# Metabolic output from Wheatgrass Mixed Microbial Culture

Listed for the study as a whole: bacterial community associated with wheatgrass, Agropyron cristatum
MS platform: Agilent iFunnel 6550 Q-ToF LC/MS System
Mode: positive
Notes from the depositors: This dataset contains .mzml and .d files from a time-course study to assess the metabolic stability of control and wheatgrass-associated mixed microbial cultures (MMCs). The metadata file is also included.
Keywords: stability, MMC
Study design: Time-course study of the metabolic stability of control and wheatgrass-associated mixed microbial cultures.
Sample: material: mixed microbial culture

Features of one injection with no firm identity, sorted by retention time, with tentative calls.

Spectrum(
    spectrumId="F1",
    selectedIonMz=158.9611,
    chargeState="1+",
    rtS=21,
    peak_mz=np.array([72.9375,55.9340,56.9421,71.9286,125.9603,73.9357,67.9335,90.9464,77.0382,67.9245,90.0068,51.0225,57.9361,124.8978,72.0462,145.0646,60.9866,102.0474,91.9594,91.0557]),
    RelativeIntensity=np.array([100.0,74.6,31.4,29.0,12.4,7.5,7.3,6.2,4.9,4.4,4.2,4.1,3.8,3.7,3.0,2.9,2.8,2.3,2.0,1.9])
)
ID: Reads as inorganic or metal-containing ion. Estimated probability 0.80.

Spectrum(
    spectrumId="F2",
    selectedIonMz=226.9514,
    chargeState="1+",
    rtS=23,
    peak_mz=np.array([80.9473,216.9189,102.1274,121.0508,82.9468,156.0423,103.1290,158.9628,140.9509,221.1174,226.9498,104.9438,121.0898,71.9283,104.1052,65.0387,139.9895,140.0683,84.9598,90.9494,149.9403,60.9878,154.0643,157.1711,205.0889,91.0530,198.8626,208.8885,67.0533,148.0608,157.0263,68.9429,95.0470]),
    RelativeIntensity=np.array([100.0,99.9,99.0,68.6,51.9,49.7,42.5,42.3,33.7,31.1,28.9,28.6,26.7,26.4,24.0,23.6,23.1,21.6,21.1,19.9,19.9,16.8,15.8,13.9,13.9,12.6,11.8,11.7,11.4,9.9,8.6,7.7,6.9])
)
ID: Losses from the precursor: C3H2O3 to 140.9509. No formula scored well. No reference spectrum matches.

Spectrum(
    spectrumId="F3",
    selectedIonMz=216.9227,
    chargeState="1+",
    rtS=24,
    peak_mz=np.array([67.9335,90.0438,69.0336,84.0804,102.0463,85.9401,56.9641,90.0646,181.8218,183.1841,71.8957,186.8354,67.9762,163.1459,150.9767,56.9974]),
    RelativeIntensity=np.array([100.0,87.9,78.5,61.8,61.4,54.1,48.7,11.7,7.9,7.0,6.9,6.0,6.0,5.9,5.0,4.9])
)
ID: No formula scored well. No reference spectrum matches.

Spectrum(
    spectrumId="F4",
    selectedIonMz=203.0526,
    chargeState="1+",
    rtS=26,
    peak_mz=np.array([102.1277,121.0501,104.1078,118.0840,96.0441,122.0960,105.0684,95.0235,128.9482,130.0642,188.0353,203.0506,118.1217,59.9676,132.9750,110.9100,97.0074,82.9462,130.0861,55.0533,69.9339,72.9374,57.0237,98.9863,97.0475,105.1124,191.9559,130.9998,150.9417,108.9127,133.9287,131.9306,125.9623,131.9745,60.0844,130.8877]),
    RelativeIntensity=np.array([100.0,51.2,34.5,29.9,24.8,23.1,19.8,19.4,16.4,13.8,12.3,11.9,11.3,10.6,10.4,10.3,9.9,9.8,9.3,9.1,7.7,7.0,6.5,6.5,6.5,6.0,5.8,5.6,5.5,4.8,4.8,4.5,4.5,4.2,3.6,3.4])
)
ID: Fragments with one fitting formula: 96.0441 C5H6NO+, 95.0235 C4H3N2O+. No formula scored well. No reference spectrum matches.

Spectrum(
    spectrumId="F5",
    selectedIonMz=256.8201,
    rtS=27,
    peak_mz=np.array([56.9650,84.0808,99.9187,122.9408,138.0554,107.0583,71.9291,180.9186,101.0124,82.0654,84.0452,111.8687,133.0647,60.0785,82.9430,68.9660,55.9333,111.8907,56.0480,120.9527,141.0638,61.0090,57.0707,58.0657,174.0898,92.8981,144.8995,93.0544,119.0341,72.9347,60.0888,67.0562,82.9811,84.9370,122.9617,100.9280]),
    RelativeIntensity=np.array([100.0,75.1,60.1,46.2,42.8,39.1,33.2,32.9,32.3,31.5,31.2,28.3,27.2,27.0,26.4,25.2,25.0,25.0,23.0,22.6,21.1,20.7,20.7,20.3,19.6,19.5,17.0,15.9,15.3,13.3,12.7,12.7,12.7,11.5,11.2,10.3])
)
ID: No formula scored well. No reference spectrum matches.

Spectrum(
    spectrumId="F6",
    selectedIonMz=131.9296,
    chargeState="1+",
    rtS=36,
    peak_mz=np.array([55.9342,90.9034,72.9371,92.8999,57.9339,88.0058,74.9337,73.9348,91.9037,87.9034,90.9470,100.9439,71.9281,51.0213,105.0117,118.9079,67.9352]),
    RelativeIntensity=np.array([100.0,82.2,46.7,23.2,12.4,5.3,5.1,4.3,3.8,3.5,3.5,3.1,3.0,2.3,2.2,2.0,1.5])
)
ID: Reads as inorganic or metal-containing ion. Estimated probability 0.80.

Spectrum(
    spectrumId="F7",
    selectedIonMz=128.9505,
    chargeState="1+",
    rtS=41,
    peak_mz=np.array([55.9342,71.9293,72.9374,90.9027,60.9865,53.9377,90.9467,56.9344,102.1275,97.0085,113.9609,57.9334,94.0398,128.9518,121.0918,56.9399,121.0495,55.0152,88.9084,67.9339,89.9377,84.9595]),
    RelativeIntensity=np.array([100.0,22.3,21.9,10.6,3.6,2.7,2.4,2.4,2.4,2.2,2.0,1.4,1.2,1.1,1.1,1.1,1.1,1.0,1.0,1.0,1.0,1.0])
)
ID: Reads as inorganic or metal-containing ion. Estimated probability 0.80.

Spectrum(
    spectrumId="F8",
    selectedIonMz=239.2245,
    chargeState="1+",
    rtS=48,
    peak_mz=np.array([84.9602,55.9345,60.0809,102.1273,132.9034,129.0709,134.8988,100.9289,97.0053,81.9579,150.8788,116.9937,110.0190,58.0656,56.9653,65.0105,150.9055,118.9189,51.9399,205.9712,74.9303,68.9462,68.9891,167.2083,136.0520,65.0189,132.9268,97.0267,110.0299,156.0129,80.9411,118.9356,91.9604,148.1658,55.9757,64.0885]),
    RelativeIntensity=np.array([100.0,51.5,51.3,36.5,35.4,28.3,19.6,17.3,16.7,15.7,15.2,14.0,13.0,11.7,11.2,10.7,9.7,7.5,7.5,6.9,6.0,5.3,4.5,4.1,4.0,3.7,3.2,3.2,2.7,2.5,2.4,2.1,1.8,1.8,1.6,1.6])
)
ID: Fragments with one fitting formula: 102.1273 C6H16N+, 60.0809 C3H10N+, 58.0656 C3H8N+. No formula scored well. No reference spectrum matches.

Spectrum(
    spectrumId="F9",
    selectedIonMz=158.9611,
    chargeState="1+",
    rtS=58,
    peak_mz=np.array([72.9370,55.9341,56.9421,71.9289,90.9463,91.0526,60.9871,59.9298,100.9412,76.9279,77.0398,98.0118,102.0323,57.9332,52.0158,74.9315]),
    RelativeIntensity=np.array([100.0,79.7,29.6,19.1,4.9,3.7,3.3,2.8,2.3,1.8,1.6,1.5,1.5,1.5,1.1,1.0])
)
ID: Reads as inorganic or metal-containing ion. Estimated probability 0.80.

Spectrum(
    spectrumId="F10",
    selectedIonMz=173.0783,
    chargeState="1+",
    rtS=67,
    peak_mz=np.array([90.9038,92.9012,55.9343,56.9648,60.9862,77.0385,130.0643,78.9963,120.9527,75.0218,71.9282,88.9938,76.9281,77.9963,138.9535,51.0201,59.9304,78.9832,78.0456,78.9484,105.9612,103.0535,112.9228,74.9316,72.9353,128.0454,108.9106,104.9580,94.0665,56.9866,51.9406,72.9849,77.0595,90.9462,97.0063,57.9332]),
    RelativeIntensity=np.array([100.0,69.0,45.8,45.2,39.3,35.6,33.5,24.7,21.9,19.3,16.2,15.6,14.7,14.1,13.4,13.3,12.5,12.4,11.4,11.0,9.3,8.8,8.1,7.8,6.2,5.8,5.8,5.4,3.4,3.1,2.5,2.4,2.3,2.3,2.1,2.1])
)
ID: No formula scored well. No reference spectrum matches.

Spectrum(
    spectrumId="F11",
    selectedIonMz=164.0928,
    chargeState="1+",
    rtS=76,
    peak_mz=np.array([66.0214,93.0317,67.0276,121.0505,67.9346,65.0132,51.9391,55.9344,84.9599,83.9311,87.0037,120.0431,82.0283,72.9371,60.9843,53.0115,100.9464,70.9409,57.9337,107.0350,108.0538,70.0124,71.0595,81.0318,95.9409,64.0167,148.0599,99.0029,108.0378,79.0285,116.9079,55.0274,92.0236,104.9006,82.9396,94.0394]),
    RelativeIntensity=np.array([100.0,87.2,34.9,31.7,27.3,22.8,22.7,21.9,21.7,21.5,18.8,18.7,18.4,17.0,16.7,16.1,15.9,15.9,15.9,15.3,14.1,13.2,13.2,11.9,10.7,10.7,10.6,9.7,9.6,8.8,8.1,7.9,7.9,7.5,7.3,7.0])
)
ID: [M+H]+ of C7H9N5; best candidate, uncertain: 6-dimethylaminopurine, CN(C)c1ncnc2nc[nH]c12.

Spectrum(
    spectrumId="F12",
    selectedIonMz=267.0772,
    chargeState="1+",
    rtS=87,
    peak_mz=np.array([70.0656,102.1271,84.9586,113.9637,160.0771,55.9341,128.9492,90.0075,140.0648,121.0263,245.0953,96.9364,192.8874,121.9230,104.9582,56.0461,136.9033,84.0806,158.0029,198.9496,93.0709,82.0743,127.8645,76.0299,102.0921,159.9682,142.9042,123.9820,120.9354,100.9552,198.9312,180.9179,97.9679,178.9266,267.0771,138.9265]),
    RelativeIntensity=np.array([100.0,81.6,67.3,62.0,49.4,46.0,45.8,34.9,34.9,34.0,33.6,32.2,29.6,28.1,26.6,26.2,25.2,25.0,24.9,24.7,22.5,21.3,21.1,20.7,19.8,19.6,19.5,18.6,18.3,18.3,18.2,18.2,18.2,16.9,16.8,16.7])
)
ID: Ion formula probably C10H16N2NaO3S+.

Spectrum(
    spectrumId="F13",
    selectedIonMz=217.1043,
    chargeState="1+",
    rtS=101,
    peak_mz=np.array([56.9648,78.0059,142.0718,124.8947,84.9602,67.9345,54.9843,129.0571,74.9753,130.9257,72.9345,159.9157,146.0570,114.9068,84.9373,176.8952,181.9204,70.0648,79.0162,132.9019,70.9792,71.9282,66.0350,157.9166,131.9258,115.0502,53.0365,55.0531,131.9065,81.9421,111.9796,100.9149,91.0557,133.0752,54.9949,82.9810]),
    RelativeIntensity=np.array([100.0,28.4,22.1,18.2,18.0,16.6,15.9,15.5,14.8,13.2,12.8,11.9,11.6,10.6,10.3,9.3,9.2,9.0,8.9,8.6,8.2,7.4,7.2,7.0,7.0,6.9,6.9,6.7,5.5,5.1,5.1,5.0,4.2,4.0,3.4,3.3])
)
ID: Losses from the precursor: C2H5NO2 to 142.0718. Fragments with one fitting formula: 70.0648 C4H8N+. No formula scored well. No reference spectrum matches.

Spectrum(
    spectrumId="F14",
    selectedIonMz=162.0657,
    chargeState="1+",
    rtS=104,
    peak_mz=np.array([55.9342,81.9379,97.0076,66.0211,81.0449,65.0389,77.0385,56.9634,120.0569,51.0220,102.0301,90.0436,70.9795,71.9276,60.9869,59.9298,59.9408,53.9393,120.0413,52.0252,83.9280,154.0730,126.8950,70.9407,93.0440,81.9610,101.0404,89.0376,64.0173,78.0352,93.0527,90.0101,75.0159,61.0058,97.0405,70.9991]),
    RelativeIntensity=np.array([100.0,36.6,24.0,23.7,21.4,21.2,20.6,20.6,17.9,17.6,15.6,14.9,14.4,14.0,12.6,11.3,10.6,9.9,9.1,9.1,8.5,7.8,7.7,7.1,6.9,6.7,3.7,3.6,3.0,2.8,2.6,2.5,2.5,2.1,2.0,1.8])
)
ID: Fragments with one fitting formula: 93.0440 C5H5N2+, 81.0449 C4H5N2+, 77.0385 C6H5+, 65.0389 C5H5+. No formula scored well. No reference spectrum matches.

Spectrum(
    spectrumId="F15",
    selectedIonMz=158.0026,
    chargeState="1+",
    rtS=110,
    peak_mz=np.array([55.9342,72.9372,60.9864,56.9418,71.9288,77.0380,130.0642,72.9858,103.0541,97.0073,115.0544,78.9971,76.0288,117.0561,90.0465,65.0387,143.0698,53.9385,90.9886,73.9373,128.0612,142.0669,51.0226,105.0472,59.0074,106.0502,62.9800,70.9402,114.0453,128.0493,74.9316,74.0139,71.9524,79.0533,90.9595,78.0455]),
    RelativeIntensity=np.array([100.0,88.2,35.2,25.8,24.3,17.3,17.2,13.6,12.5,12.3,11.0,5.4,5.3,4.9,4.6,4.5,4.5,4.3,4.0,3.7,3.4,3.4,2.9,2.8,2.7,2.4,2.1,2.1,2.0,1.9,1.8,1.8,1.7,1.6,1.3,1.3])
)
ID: Reads as inorganic or metal-containing ion. Estimated probability 0.80.
